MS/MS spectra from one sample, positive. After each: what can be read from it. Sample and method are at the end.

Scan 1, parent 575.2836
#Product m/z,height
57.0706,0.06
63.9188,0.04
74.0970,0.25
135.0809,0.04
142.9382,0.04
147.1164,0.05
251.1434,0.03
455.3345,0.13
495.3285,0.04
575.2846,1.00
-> Losses from the precursor: SO3 to 495.3285. Small ions: 135.0809 C9H11O+, 74.0970 C4H12N+. RT = 582 s

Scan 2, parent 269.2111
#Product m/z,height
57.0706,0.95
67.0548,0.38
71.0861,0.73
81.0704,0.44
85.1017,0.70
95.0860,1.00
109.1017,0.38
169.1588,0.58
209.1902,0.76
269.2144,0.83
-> Losses from the precursor: C2H4O2 to 209.1902. Small ions: 169.1588 C11H21O+, 109.1017 C8H13+, 95.0860 C7H11+, 85.1017 C6H13+, 81.0704 C6H9+, 71.0861 C5H11+, 67.0548 C5H7+. RT = 581 s

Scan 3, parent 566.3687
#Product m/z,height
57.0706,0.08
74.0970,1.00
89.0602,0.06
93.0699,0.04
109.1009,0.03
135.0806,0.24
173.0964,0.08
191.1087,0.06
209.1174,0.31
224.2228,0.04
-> Formula candidates: C31H52NO8+ (score 0.85, explains 77%). Under C31H52NO8+: assigned ions: 209.1174 C12H17O3+, 173.0964 C12H13O+, 135.0806 C9H11O+, 93.0699 C7H9+, 74.0970 C4H12N+, 57.0706 C4H9+. RT = 581 s

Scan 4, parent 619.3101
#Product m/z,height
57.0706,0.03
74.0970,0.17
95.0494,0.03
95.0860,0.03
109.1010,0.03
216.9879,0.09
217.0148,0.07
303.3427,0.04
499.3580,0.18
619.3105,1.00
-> Small ions: 109.1010 C8H13+, 95.0860 C7H11+, 95.0494 C6H7O+, 74.0970 C4H12N+. RT = 582 s

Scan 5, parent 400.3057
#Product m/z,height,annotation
57.0705,0.11,C4H9+
74.0970,1.00,C4H12N+
95.0864,0.03,
99.0809,0.02,
185.0980,0.02,
296.2959,0.04,C19H38NO+
297.2979,0.11,
303.3388,0.03,
306.0632,0.02,
358.6772,0.02,
-> C22H42NO5+; most likely C22H41NO5 as [M+H]+. No structure assigned. (p = 0.70). RT = 580 s

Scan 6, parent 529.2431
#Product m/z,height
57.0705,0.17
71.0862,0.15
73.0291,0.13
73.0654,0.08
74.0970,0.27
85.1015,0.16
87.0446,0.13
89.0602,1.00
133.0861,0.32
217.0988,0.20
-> Small ions: 133.0861 C6H13O3+, 89.0602 C4H9O2+, 87.0446 C4H7O2+, 85.1015 C6H13+, 74.0970 C4H12N+, 73.0654 C4H9O+, 71.0862 C5H11+, 57.0705 C4H9+. Commonly read as 133.0861 (polyethylene glycol unit), 89.0602 (polyethylene glycol unit), though other structures fit. RT = 583 s

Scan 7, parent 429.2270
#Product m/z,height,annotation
74.0971,0.61,
81.0703,0.18,C6H9+
95.0858,0.19,C7H11+
107.0862,0.24,C8H11+
109.1013,0.19,C8H13+
119.0862,0.19,C9H11+
123.0810,0.18,C8H11O+
133.1020,0.23,C10H13+
147.1174,0.21,C11H15+
429.2284,1.00,precursor
-> Best ion formula, uncertain: C25H33O6+. (p = 0.82). RT = 579 s

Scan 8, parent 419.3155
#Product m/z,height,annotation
57.0706,0.41,C4H9+
71.0862,1.00,C5H11+
74.0970,0.44,
85.1018,0.52,C6H13+
93.0706,0.13,C7H9+
107.0859,0.13,C8H11+
109.1014,0.16,C8H13+
119.0859,0.17,C9H11+
133.1014,0.15,C10H13+
149.0232,0.90,C8H5O3+
-> C26H43O4+; most likely C26H42O4 as [M+H]+. No structure assigned. (p = 1.00). RT = 572 s.
Ranked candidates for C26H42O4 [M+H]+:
  0.30 Diisononyl phthalate, CC(C)CCCCCCOC(=O)c1ccccc1C(=O)OCCCCCCC(C)C
  0.09 Maxacalcitol, C=C1C(=CC=C2CCCC3(C)C2CCC3C(C)OCCC(C)(C)O)CC(O)CC1O
  0.07 Bis(3,5,5-trimethylhexyl) phthalate, CC(CCOC(=O)c1ccccc1C(=O)OCCC(C)CC(C)(C)C)CC(C)(C)C
  0.07 bis(2,3-dimethylheptan-2-yl) benzene-1,2-dicarboxylate, CCCCC(C)C(C)(C)OC(=O)c1ccccc1C(=O)OC(C)(C)C(C)CCCC
  0.03 Dinonyl phthalate, CCCCCCCCCOC(=O)c1ccccc1C(=O)OCCCCCCCCC
  0.44 other

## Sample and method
Source given for the study: environmental samples
Mass spectrometer: Q Exactive HF
Preparation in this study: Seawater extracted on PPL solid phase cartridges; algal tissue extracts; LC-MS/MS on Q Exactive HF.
Extract: PPL solid phase extraction
Setting: kelp forest site 1
Material: seawater dissolved organic matter
Water position: Mid_water
Data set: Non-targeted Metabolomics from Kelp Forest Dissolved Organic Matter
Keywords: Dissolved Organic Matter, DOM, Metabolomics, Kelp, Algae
